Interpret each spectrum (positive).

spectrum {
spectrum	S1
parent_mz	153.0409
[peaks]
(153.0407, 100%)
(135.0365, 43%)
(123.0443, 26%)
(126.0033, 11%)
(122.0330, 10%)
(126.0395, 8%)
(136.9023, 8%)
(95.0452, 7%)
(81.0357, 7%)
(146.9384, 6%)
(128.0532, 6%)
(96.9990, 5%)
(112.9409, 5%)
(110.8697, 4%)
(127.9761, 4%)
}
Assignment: Ion formula probably C5H5N4O2+. This scan alone may not settle the call. Retention time: 248 s.

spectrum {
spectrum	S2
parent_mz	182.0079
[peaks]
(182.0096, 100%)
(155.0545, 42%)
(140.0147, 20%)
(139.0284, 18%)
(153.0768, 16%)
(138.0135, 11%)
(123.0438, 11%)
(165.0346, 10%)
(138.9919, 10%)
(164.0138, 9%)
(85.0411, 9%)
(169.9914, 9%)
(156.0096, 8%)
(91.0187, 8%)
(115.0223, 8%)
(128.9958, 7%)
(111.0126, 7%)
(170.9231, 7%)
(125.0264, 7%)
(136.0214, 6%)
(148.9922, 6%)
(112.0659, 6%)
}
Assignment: Unassigned. Retention time: 248 s.

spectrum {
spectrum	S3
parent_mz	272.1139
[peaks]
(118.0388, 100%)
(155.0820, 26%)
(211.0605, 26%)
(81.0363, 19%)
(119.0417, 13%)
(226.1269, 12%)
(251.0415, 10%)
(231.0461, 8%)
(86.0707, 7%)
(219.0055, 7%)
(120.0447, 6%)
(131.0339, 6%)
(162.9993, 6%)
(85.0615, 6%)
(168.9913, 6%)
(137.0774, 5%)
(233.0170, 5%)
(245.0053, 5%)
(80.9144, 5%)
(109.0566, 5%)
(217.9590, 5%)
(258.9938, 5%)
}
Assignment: No confident match or formula. Retention time: 249 s.

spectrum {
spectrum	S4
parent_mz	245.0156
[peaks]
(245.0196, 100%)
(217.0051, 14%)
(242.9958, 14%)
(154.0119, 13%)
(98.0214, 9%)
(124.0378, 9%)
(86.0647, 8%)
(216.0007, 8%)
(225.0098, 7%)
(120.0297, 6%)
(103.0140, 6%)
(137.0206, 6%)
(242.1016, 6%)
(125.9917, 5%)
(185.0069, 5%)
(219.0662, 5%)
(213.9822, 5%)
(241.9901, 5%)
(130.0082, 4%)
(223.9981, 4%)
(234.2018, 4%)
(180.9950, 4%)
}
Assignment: Likely metal adduct ion. This scan alone may not settle the call. Confidence 0.72. Retention time: 265 s.

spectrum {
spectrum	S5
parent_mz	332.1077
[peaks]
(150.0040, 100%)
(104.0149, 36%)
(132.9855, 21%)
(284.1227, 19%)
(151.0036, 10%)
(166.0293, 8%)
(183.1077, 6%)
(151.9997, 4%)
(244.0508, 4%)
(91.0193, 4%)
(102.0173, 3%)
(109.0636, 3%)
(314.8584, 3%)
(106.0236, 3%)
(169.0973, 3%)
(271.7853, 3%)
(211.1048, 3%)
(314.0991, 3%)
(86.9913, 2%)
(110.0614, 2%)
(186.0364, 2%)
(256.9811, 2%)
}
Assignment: Formula candidates: C16H18N3O3S+ (score 0.42, explains 85%). Retention time: 291 s.

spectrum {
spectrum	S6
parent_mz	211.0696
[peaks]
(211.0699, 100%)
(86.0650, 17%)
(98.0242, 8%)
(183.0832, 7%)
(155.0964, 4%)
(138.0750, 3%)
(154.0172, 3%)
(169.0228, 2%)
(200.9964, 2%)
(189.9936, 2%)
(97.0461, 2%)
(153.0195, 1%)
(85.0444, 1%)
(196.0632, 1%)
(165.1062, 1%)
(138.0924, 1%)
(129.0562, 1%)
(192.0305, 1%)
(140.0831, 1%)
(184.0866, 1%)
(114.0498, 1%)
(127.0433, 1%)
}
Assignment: Precursor loses C3H6 to 169.0228. By mass alone: 169.0228 C6H5N2O4+, 98.0242 C4H4NO2+. Retention time: 294 s.

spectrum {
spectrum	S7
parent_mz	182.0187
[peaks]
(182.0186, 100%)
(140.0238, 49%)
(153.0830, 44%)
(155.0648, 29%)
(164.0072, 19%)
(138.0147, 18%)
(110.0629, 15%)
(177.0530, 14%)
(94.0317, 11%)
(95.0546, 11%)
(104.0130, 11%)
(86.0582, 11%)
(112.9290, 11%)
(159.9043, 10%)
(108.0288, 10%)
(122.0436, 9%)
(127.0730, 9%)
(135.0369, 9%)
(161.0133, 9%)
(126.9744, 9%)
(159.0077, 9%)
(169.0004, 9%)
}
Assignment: Precursor loses H2O to 164.0072. By mass alone: 86.0582 C4H8NO+. Retention time: 305 s.

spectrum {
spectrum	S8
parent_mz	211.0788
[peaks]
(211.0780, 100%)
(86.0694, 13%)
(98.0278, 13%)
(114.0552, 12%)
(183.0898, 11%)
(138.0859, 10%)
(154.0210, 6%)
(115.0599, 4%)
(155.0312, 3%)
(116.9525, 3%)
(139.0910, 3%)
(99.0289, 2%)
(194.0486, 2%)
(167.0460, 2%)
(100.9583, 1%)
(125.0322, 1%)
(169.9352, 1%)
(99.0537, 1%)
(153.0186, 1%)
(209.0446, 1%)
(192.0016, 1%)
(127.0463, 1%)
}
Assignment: By mass alone: 114.0552 C5H8NO2+, 86.0694 C3H8N3+. Retention time: 333 s.

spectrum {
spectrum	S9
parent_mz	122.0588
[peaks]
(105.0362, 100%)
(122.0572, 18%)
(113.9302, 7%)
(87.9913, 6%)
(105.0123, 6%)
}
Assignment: Composition C7H8NO+; not identified further. This scan alone may not settle the call. Retention time: 338 s.

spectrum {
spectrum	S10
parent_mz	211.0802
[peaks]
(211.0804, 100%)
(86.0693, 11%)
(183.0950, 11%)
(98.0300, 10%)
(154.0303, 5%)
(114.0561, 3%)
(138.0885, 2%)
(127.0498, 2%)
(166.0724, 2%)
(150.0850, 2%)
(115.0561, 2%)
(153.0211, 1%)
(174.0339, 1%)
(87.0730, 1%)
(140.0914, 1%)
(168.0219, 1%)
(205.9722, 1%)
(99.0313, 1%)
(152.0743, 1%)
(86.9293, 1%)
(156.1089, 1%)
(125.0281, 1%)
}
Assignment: By mass alone: 114.0561 C5H8NO2+. Retention time: 340 s.

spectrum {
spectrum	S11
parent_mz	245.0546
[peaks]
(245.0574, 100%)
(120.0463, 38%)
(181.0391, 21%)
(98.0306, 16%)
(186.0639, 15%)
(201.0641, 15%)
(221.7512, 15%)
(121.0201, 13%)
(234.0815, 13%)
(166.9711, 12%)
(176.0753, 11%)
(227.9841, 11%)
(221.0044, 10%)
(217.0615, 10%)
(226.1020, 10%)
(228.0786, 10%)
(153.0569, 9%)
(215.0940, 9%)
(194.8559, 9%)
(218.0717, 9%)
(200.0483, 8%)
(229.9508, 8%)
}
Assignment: Precursor loses CO2 to 201.0641, CH2O2 + H2O to 181.0391. Retention time: 341 s.

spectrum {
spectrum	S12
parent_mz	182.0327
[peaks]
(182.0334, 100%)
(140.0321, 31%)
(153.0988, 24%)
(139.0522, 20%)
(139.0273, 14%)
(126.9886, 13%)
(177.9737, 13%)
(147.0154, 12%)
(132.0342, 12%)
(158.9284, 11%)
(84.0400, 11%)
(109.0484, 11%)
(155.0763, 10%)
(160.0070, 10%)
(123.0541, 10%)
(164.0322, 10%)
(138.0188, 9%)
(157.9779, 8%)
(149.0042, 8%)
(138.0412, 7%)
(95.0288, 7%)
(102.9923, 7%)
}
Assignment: Precursor loses HNCO to 139.0273, CO2 to 138.0412. Retention time: 370 s.

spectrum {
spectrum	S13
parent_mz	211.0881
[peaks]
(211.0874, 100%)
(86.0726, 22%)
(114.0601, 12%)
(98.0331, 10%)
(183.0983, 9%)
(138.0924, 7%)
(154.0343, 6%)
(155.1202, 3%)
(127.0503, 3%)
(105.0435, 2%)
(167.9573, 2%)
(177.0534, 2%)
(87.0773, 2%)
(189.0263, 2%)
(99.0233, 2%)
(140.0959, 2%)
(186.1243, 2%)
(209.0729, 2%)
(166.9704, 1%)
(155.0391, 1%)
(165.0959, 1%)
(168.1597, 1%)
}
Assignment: By mass alone: 98.0331 C3H4N3O+. Retention time: 371 s.

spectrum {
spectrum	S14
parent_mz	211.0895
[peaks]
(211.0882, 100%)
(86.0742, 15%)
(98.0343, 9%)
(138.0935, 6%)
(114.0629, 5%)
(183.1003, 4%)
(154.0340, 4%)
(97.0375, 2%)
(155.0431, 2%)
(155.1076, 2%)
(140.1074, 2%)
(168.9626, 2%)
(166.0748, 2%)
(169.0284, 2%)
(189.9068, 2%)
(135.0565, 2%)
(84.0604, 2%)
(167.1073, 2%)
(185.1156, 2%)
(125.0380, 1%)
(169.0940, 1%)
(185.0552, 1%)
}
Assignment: No annotation. Retention time: 378 s.

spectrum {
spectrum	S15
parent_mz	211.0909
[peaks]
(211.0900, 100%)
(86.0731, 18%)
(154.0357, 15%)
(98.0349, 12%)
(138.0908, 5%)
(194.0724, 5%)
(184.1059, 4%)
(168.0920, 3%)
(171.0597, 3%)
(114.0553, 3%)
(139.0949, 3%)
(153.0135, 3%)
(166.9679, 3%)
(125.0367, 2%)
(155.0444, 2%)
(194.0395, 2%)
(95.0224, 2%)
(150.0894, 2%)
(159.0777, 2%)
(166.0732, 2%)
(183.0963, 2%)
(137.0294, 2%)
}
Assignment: Precursor loses CO to 183.0963. Retention time: 382 s.

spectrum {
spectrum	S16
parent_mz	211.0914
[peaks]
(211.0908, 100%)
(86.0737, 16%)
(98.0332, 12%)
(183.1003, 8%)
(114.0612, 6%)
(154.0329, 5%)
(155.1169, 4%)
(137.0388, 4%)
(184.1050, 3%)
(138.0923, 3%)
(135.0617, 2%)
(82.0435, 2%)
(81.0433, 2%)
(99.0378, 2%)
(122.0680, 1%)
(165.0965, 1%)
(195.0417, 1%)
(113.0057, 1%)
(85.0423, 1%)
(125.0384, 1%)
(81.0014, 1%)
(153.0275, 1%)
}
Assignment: By mass alone: 138.0923 C8H12NO+, 98.0332 C3H4N3O+. Retention time: 384 s.

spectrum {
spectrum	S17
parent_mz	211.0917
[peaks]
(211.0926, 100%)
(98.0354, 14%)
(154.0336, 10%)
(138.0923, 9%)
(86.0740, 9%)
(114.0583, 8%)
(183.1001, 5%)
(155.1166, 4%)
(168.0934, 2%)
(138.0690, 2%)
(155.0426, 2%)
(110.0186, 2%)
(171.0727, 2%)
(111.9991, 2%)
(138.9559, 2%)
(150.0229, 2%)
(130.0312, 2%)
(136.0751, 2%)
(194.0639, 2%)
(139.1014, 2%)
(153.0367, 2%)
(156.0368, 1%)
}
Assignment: Precursor loses NH3 to 194.0639. By mass alone: 138.0923 C8H12NO+. Retention time: 385 s.

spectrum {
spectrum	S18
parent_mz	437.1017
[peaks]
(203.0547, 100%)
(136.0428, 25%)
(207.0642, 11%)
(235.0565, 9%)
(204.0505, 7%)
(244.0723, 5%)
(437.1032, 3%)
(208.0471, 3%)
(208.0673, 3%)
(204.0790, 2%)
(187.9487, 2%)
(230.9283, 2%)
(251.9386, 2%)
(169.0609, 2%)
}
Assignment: Formula candidates: C19H21N2O8S+ (score 0.20, explains 79%). Retention time: 396 s.

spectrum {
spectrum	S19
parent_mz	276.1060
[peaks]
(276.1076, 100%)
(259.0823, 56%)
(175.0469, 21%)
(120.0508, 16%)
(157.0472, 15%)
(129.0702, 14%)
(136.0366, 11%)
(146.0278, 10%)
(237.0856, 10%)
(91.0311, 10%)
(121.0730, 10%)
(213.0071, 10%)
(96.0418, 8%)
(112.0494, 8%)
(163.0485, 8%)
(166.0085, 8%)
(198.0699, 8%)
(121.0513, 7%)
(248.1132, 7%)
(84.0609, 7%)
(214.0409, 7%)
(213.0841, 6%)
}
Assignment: Precursor loses C6H12O6 to 96.0418. By mass alone: 129.0702 C10H9+. Retention time: 397 s.

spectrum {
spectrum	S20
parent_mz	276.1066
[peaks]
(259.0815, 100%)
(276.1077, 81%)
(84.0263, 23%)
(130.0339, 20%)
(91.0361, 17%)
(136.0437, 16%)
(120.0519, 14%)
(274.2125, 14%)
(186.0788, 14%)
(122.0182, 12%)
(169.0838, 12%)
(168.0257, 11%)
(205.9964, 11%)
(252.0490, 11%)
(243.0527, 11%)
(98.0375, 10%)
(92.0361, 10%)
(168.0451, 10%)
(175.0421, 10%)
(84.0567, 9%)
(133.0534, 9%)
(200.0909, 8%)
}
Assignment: No confident match or formula. Retention time: 398 s.

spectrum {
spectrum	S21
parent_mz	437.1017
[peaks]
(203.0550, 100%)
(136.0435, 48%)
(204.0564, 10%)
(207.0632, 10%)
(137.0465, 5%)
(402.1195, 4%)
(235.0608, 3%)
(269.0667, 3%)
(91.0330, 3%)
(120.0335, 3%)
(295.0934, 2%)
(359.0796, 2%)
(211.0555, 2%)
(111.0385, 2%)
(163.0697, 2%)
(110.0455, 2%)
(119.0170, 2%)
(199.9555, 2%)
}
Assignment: Formula candidates: C19H21N2O8S+ (score 0.13, explains 90%). Retention time: 398 s.

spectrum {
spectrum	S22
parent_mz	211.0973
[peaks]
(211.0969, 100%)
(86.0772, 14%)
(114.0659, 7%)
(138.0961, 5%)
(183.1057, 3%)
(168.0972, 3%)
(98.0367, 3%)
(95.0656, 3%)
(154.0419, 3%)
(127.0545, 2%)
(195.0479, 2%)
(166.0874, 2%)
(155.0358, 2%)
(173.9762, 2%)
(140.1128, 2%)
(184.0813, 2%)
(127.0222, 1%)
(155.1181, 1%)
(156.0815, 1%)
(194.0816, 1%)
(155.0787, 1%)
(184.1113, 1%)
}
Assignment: Precursor loses C4H8 to 155.0358. Retention time: 409 s.

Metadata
Organism listed for the study: Escherichia coli
MS platform: maXis 4G
Medium: tryptic soy broth
Material: culture supernatant
Extract: solid-phase extraction, methanol eluate
Project: AMG Bloom Attack
